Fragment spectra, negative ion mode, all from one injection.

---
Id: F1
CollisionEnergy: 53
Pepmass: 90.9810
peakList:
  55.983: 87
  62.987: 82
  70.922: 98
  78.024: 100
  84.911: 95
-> Reads as inorganic or metal-containing ion. Estimated probability 0.65. The spectrum may be mixed. Eluted at 28.2 min.

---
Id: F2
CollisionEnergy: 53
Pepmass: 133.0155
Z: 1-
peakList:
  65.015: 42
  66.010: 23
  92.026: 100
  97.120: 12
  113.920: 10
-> Tentative composition C5HN4O-. Some main peaks are unassigned, so the spectrum may be mixed. Eluted at 29.8 min.

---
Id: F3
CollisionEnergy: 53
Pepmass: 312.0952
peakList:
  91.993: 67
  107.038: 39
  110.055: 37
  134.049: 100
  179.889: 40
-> Tentative composition C11H14N5O6-. Some main peaks are unassigned, so the spectrum may be mixed. Eluted at 15.2 min.

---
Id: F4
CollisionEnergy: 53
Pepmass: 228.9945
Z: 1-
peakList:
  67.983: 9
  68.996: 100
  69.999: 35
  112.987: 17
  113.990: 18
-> Tentative composition C4H3F6O4-. This scan alone may not settle the call. Estimated probability 0.81. Eluted at 21.2 min.
Assigned peaks: 68.996 = CF3-

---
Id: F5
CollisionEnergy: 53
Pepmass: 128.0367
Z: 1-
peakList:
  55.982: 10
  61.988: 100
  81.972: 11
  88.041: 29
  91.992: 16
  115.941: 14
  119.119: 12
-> Low-mass fragments fit 88.041 C3H6NO2-. Eluted at 15.6 min.

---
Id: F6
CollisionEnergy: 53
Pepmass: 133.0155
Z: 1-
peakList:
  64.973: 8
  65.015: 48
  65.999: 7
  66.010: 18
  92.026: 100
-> Tentative composition C5HN4O-. Some main peaks are unassigned, so the spectrum may be mixed. Eluted at 29.3 min.

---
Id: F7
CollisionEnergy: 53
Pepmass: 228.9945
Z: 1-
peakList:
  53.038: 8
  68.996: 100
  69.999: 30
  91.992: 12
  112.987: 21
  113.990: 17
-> Tentative composition C4H3F6O4-. This scan alone may not settle the call. Estimated probability 0.83. Eluted at 19.5 min.
Assigned peaks: 68.996 = CF3-

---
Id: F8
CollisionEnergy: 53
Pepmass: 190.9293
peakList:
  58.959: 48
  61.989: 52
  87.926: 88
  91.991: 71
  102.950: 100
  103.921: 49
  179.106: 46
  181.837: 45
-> Reads as inorganic or metal-containing ion. Estimated probability 0.80. Eluted at 20.4 min.

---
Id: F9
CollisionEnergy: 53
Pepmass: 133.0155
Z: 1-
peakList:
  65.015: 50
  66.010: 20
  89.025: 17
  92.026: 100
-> Tentative composition C5HN4O-. Some main peaks are unassigned, so the spectrum may be mixed. Eluted at 14.5 min.

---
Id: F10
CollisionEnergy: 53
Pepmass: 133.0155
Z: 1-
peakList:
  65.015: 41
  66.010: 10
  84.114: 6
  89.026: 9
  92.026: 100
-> Tentative composition C5HN4O-. Some main peaks are unassigned, so the spectrum may be mixed. The spectrum may be mixed. Eluted at 28.5 min.

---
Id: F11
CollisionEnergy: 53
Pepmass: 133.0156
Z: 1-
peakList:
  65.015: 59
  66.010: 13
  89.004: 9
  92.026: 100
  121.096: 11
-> Tentative composition C5HN4O-. Some main peaks are unassigned, so the spectrum may be mixed. Eluted at 30.2 min.

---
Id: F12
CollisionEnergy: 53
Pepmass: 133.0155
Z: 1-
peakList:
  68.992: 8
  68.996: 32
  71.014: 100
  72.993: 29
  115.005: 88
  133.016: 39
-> Tentative composition C5HN4O-. This scan alone may not settle the call. Eluted at 16.1 min.

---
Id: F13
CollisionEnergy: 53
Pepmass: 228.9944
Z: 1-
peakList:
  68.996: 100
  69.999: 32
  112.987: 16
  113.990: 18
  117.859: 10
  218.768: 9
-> Tentative composition C4H3F6O4-. This scan alone may not settle the call. Estimated probability 0.82. Eluted at 19.1 min.
Assigned peaks: 68.996 = CF3-

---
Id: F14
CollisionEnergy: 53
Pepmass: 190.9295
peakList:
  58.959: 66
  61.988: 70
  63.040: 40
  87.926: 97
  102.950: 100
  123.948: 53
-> Reads as inorganic or metal-containing ion. Estimated probability 0.80. Eluted at 20.0 min.

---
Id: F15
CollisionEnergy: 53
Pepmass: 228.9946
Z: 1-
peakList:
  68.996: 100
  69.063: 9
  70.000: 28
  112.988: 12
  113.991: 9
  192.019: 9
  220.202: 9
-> Tentative composition C4H3F6O4-. This scan alone may not settle the call. Estimated probability 0.82. Eluted at 24.6 min.
Assigned peaks: 68.996 = CF3-

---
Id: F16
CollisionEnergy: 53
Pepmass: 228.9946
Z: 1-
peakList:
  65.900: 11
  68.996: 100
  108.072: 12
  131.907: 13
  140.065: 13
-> The ion is C4H3F6O4-. Likely class: Organooxygen compounds. This scan alone may not settle the call. Estimated probability 0.97. Eluted at 30.0 min.
Assigned peaks: 68.996 = CF3-

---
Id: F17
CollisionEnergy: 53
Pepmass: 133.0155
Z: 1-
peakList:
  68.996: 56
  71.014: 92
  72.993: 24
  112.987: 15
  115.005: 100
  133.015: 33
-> Tentative composition C5HN4O-. This scan alone may not settle the call. Some main peaks are unassigned, so the spectrum may be mixed. Eluted at 17.0 min.

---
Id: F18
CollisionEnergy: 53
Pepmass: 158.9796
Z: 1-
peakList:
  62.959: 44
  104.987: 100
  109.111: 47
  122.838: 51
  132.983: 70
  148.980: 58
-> Reads as inorganic or metal-containing ion. Estimated probability 0.65. Eluted at 15.3 min.

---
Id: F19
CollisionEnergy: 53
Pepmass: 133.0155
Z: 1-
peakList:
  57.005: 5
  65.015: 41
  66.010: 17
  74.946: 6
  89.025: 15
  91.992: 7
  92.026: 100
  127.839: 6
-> Tentative composition C5HN4O-. Some main peaks are unassigned, so the spectrum may be mixed. Eluted at 15.0 min.

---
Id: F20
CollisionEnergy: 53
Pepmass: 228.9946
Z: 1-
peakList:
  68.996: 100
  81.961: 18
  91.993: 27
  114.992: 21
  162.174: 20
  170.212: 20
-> The ion is C4H3F6O4-. This scan alone may not settle the call. Some main peaks are unassigned, so the spectrum may be mixed. Eluted at 29.6 min.

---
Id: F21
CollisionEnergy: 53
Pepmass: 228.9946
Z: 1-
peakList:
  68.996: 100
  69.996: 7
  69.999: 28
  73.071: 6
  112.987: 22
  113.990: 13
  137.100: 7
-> The ion is C4H3F6O4-. Likely class: Organooxygen compounds. This scan alone may not settle the call. Estimated probability 0.97. Eluted at 25.5 min.
Assigned peaks: 68.996 = CF3-

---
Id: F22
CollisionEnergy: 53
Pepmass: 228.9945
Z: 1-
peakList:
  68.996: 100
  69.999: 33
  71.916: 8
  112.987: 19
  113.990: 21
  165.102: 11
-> The ion is C4H3F6O4-. Likely class: Organooxygen compounds. This scan alone may not settle the call. Estimated probability 0.97. Eluted at 15.2 min.
Assigned peaks: 68.996 = CF3-

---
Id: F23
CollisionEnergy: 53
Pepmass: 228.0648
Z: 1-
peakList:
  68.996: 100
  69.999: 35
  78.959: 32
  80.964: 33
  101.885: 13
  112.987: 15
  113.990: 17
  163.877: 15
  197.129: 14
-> The ion is C6H15NO6P-. This scan alone may not settle the call. Some main peaks are unassigned, so the spectrum may be mixed. Eluted at 14.5 min.

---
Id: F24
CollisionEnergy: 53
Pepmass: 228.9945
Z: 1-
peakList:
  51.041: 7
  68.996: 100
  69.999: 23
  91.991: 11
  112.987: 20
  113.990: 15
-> Tentative composition C4H3F6O4-. This scan alone may not settle the call. Estimated probability 0.82. Eluted at 18.7 min.
Assigned peaks: 68.996 = CF3-

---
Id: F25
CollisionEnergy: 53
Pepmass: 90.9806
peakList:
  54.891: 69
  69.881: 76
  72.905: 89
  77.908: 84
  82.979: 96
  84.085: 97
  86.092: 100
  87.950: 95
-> Reads as inorganic or metal-containing ion. Estimated probability 0.65. The spectrum may be mixed. Eluted at 18.7 min.

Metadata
Organism: Mus musculus
Mass spectrometer: Thermo Q Exactive Orbitrap
Study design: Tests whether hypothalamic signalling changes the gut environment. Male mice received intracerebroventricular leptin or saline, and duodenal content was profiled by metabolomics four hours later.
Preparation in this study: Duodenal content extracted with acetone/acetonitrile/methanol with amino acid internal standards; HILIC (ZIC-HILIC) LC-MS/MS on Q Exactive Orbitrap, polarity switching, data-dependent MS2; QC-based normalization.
Treatment: vehicle (saline)
Material: duodenum intestinal content
Time: 4 h after injection
Run details: sample source: Intestinal content
Project: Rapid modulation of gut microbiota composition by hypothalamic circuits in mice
